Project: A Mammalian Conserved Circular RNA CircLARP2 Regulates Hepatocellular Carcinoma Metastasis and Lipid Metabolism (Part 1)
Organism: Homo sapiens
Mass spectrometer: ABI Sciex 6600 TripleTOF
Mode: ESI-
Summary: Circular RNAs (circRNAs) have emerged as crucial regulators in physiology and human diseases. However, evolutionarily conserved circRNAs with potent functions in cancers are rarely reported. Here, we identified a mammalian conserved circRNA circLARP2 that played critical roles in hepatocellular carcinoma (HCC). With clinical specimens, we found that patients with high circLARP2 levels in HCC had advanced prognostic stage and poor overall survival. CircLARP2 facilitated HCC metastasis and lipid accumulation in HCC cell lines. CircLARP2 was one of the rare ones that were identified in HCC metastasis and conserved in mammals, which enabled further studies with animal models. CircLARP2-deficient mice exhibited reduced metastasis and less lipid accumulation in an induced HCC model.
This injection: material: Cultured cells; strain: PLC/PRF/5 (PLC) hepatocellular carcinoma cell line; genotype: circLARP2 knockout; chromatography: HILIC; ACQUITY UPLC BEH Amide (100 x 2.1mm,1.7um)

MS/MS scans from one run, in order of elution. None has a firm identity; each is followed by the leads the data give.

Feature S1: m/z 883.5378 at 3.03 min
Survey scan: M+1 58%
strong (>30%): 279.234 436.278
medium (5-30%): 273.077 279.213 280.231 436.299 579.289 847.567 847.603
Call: Likely formula C47H81O13P ([M-H]-, ion C47H80O13P-). This scan alone may not settle the call. Confidence 0.74.
Annotated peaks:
  273.077 C15H13O5-
  279.213 C21H27-
  279.234 C18H31O2-
  436.278 C32H36O-•
  436.299 C29H40O3-•
  579.289 C27H48O11P-

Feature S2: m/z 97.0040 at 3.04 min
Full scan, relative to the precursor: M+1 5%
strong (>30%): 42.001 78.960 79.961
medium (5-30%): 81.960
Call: Reads as inorganic or metal-containing ion. Confidence 0.80.

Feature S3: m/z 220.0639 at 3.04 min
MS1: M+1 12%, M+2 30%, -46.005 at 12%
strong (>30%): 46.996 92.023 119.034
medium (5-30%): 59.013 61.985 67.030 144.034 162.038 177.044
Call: Ion formula C8H14NO4S-; adduct and structure open. Likely class: Carboxylic acids and derivatives. This scan alone may not settle the call. Confidence 0.94.
Annotated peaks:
  46.996 CH3S-
  119.034 C4H7O4-

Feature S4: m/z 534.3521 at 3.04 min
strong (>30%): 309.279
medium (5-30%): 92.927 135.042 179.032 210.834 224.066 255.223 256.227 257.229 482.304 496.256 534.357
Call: Ion formula probably C27H53NO7P-. Another ion of the same compound would help confirm this. Confidence 0.65.
Annotated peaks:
  256.227 C15H30NO2-
  309.279 C20H37O2-
  482.304 C26H45NO5P-
  534.357 precursor

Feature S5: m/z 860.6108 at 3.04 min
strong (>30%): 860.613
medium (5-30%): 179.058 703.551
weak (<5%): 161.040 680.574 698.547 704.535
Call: Likely formula C46H87NO13 ([M-H]-, ion C46H86NO13-). Confidence 0.82.
Annotated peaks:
  179.058 C9H9NO3-•
  680.574 C45H76O4-•
  698.547 C44H74O6-•
  703.551 C43H75O7-
  704.535 C38H74NO10-
  860.613 precursor

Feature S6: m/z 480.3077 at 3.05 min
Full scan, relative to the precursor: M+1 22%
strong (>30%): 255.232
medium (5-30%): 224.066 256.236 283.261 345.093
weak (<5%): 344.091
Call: Probably LPE 18:0, C23H48NO7P, as [M-H]-. This scan alone may not settle the call. Confidence 0.70.
Annotated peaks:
  255.232 C16H31O2-

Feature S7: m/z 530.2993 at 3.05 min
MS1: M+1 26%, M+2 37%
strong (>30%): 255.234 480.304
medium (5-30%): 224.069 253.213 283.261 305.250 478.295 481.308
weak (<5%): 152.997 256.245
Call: Probably LPC 16:0, C24H50NO7P, as [M+Cl]-. Confidence 0.81.
Annotated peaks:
  255.234 C16H31O2-

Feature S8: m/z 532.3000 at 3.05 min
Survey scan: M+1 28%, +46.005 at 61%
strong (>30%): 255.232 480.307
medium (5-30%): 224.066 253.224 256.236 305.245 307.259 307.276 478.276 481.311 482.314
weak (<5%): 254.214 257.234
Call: Ion formula probably C24H50ClNO7P-. The selected precursor is its M+2 isotope peak. Confidence 0.52.

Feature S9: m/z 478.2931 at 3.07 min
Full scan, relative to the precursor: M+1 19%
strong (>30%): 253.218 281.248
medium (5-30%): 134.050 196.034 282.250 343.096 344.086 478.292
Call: Likely formula C23H46NO7P ([M-H]-, ion C23H45NO7P-). Likely class: Glycerophospholipids. Confidence 0.96.
Annotated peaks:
  253.218 C16H29O2-
  281.248 C18H33O2-
  478.292 precursor

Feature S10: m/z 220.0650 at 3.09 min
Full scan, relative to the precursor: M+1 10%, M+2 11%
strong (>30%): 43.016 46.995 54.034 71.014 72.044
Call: [M-H]- of C8H15NO4S; best candidate, uncertain: N-lactoyl-Methionine, CSCCC(NC(=O)C(C)O)C(=O)O. Likely class: Carboxylic acids and derivatives. This scan alone may not settle the call. Confidence 0.61.
Possible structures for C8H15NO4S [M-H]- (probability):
  N-lactoyl-Methionine, CSCCC(NC(=O)C(C)O)C(=O)O 61%
  other 39%
Annotated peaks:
  46.995 CH3S-
  54.034 C3H4N-
  71.014 C3H3O2-

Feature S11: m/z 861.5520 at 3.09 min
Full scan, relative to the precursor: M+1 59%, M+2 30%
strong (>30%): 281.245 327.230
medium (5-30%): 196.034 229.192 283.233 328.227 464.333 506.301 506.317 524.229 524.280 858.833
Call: Ion formula probably C45H82O13P-. This scan alone may not settle the call.

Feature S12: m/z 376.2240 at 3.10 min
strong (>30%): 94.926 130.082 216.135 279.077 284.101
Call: Ion formula probably C20H30N3O4-. This scan alone may not settle the call.

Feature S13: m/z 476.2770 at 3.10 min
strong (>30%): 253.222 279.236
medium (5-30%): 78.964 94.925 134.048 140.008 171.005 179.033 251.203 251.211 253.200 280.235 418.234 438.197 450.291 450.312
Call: Ion formula probably C23H43NO7P-. The spectrum may be mixed.

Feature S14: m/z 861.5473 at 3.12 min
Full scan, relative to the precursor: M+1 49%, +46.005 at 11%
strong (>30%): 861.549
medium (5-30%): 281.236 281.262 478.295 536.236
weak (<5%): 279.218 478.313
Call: Likely formula C45H83O13P ([M-H]-, ion C45H82O13P-). This scan alone may not settle the call. Confidence 0.71.
Annotated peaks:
  279.218 C14H31O5-
  478.295 C27H42O7-•
  536.236 C24H41O11P-•
  861.549 precursor

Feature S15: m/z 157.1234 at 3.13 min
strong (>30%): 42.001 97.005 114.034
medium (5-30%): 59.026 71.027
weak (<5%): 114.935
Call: Likely formula C9H18O2 ([M-H]-, ion C9H17O2-). Some main peaks are unassigned, so the spectrum may be mixed. The spectrum may be mixed.

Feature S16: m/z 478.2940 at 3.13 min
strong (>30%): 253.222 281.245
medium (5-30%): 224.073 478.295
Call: Ion formula C23H45NO7P-; adduct and structure open. This scan alone may not settle the call.

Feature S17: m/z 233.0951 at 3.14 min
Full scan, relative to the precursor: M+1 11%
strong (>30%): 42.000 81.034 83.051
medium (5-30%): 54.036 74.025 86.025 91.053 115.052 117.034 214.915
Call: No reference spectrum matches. No formula scored well. Low-mass fragments fit 86.025 C3H4NO2-, 83.051 C5H7O-, 74.025 C2H4NO2-, 54.036 C3H4N-.

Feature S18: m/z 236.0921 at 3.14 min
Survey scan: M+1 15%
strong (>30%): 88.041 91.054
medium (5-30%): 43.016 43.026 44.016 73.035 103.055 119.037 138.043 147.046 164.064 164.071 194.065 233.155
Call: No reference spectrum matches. No formula scored well. Low-mass fragments fit 103.055 C8H7-, 88.041 C3H6NO2-.

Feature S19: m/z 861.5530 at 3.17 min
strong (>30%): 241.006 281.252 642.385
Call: Ion formula probably C45H82O13P-. Likely class: Glycerophospholipids. Confidence 0.82.
Annotated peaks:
  642.385 C34H59O9P-•

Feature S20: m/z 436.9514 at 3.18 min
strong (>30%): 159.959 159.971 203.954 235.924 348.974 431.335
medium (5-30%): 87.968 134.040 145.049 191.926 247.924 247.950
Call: Reads as inorganic or metal-containing ion. Confidence 0.65.

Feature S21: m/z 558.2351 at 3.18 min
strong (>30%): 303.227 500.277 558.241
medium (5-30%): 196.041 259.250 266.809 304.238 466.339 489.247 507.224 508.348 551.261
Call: Ion formula probably C30H32N5O6-. The spectrum may be mixed.

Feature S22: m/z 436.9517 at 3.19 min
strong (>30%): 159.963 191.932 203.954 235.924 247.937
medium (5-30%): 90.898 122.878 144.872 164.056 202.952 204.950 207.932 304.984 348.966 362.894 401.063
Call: Reads as inorganic or metal-containing ion. This scan alone may not settle the call. Confidence 0.78. The spectrum may be mixed.

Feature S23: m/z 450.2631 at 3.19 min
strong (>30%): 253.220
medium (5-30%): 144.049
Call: Ion formula probably C21H41NO7P-. This scan alone may not settle the call.

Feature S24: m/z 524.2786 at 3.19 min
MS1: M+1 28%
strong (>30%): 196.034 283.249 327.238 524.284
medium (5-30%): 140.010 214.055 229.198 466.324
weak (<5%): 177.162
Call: Ion formula C27H43NO7P-; adduct and structure open. This scan alone may not settle the call.

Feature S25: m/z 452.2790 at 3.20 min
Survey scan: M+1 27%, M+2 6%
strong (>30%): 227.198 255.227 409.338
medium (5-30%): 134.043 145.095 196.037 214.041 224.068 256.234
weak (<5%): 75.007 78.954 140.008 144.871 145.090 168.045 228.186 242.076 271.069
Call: Likely formula C21H44NO7P ([M-H]-, ion C21H43NO7P-). Some main peaks are unassigned, so the spectrum may be mixed.
